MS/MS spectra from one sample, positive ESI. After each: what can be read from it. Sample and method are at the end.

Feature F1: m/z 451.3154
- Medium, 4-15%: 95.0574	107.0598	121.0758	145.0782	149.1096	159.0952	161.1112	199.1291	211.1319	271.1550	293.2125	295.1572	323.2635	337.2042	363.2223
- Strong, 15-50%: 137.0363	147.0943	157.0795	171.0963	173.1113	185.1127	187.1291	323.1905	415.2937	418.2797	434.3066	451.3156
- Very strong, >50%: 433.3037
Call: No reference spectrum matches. Formula: undetermined. Precursor loses H2O to 433.3037, 2 H2O to 415.2937. By mass alone: 121.0758 C7H9N2+, 107.0598 C6H7N2+. It comes off at 350 s.

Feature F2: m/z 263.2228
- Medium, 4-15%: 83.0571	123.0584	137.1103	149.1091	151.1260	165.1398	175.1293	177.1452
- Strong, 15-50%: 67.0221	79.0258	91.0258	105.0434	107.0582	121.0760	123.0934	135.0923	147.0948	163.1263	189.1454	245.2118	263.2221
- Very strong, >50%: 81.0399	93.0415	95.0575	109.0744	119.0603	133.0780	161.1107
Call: Ion formula probably C14H31O4+. May be an in-source fragment. Much of the strong signal is not assigned to this ion. It comes off at 360 s.

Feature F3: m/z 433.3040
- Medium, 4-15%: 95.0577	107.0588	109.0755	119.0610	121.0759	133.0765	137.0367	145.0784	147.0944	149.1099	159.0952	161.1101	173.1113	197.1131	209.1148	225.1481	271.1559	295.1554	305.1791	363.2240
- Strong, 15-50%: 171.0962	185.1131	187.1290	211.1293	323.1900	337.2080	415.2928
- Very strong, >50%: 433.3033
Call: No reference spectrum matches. Formula: undetermined. Precursor loses H2O to 415.2928. By mass alone: 121.0759 C7H9N2+, 109.0755 C6H9N2+. It comes off at 349 s.

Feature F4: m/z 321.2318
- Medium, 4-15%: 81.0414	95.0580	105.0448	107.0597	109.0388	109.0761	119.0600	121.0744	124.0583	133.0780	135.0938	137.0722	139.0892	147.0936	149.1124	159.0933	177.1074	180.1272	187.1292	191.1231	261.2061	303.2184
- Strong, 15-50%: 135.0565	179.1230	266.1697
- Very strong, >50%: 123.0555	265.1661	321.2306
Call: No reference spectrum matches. Formula: undetermined. By mass alone: 119.0600 C7H7N2+, 109.0388 C5H5N2O+, 107.0597 C6H7N2+, 105.0448 C6H5N2+. It comes off at 357 s.

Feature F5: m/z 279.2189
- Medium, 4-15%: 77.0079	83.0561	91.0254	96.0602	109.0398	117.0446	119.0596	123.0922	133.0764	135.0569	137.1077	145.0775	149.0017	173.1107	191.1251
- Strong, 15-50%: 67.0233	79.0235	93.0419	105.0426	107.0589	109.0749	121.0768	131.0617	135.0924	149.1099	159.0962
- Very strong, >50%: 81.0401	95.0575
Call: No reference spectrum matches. Formula: undetermined. By mass alone: 137.1077 C8H13N2+, 133.0764 C8H9N2+, 123.0922 C7H11N2+, 119.0596 C7H7N2+, 109.0398 C5H5N2O+. It comes off at 336 s.

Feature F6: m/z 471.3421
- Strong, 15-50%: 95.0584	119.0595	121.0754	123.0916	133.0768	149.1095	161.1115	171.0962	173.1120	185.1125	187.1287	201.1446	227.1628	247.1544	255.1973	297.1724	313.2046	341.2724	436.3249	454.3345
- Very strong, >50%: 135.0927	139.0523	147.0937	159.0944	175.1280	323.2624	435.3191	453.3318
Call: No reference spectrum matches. Formula: undetermined. Precursor loses H2O to 453.3318, 2 H2O to 435.3191. By mass alone: 123.0916 C7H11N2+, 121.0754 C7H9N2+, 119.0595 C7H7N2+. It comes off at 374 s.

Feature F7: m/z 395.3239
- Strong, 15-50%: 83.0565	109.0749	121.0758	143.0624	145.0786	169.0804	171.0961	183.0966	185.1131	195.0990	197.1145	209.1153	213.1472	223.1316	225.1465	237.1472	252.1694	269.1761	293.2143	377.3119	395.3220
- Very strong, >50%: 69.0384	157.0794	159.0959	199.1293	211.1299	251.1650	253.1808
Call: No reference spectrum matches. Formula: undetermined. Precursor loses H2O to 377.3119. By mass alone: 121.0758 C7H9N2+. It comes off at 353 s.

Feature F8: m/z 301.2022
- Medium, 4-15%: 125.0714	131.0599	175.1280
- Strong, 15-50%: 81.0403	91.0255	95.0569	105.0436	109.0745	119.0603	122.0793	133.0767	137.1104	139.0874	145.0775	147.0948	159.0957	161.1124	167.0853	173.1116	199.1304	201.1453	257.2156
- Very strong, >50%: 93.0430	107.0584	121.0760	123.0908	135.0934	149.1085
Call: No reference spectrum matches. Formula: undetermined. By mass alone: 139.0874 C7H11N2O+, 131.0599 C8H7N2+, 125.0714 C6H9N2O+, 121.0760 C7H9N2+, 119.0603 C7H7N2+. It comes off at 348 s.

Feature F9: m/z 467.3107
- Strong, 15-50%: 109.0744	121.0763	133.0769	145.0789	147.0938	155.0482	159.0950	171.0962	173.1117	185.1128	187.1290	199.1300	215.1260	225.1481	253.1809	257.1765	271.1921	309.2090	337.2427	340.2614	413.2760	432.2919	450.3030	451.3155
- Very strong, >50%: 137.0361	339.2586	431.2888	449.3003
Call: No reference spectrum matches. Formula: undetermined. Precursor loses H2O to 449.3003, 2 H2O to 431.2888. By mass alone: 121.0763 C7H9N2+. It comes off at 342 s.

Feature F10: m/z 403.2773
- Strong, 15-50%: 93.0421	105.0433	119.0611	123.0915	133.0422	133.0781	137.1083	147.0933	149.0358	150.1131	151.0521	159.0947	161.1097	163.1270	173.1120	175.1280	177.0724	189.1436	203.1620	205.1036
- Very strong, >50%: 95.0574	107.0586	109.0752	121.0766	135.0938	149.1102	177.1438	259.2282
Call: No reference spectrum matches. Formula: undetermined. By mass alone: 123.0915 C7H11N2+, 109.0752 C6H9N2+. It comes off at 371 s.

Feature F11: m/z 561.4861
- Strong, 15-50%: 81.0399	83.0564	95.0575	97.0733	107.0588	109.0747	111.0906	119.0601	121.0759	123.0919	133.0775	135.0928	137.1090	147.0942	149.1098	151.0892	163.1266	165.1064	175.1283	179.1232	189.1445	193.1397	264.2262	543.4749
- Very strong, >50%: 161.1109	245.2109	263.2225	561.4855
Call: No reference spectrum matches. Formula: undetermined. Precursor loses H2O to 543.4749. By mass alone: 123.0919 C7H11N2+, 121.0759 C7H9N2+, 119.0601 C7H7N2+. It comes off at 360 s.

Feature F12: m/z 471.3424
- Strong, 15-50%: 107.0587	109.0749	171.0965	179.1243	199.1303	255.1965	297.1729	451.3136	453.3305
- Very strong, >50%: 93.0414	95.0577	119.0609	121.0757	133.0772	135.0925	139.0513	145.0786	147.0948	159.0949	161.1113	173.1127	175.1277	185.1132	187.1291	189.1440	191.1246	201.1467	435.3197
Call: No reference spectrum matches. Formula: undetermined. Precursor loses H2O to 453.3305, 2 H2O to 435.3197. By mass alone: 121.0757 C7H9N2+. It comes off at 341 s.

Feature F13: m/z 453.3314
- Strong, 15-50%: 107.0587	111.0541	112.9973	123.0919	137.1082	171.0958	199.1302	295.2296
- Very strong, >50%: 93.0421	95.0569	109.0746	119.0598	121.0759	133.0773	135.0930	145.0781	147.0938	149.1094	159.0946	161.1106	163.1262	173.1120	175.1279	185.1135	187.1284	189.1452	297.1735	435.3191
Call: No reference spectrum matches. Formula: undetermined. Precursor loses H2O to 435.3191. By mass alone: 123.0919 C7H11N2+, 121.0759 C7H9N2+, 119.0598 C7H7N2+. It comes off at 341 s.

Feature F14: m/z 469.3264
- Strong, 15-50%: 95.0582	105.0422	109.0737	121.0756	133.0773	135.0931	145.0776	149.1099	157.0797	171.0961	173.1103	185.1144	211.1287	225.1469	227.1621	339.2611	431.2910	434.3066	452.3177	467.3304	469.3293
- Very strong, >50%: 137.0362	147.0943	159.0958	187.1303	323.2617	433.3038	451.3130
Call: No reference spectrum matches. Formula: undetermined. Precursor loses H2O to 451.3130, 2 H2O to 433.3038. By mass alone: 121.0756 C7H9N2+. It comes off at 344 s.

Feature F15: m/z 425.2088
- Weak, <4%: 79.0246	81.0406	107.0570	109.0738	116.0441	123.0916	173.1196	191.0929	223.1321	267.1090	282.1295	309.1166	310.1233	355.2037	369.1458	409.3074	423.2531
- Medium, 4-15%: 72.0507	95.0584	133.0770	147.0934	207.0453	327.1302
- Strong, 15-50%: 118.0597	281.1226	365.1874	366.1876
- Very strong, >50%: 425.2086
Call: Ion formula probably C24H29N2O5+. It comes off at 339 s.

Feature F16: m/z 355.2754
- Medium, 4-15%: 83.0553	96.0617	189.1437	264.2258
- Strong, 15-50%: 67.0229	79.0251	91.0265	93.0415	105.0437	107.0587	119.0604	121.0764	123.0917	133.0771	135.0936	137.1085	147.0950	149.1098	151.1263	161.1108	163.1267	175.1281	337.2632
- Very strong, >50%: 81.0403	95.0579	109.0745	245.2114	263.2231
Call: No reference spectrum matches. Formula: undetermined. Precursor loses H2O to 337.2632. By mass alone: 123.0917 C7H11N2+, 121.0764 C7H9N2+, 119.0604 C7H7N2+. It comes off at 344 s.

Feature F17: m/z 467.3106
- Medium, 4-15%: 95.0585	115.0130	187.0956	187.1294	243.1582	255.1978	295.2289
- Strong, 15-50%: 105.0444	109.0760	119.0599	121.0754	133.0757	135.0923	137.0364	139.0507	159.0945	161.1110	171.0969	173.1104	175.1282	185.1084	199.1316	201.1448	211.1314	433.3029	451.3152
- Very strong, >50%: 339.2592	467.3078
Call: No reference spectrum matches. Formula: undetermined. By mass alone: 133.0757 C8H9N2+, 121.0754 C7H9N2+, 119.0599 C7H7N2+, 109.0760 C6H9N2+, 105.0444 C6H5N2+. It comes off at 365 s.

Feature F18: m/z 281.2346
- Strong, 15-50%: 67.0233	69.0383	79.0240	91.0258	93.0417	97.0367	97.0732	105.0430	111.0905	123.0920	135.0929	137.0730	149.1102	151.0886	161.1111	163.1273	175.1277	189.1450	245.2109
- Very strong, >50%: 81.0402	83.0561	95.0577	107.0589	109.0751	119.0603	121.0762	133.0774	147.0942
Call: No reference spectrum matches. Formula: undetermined. By mass alone: 123.0920 C7H11N2+, 121.0762 C7H9N2+. It comes off at 362 s.

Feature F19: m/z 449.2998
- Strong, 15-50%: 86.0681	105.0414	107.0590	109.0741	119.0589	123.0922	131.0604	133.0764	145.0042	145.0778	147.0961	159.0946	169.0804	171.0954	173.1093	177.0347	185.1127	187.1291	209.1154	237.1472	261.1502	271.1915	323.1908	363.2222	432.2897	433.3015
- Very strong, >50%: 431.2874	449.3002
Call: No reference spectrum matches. Formula: undetermined. Precursor loses H2O to 431.2874. By mass alone: 133.0764 C8H9N2+, 131.0604 C8H7N2+, 123.0922 C7H11N2+. It comes off at 342 s.

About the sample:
Species named by the depositors: Several mushrooms species
Mass spectrometer: impact HD
Material: mushroom fruiting body tissue
Setting: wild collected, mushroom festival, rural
Extract: methanol
Title: Mount Pisgah Mushrooms 2019 Samples
MassIVE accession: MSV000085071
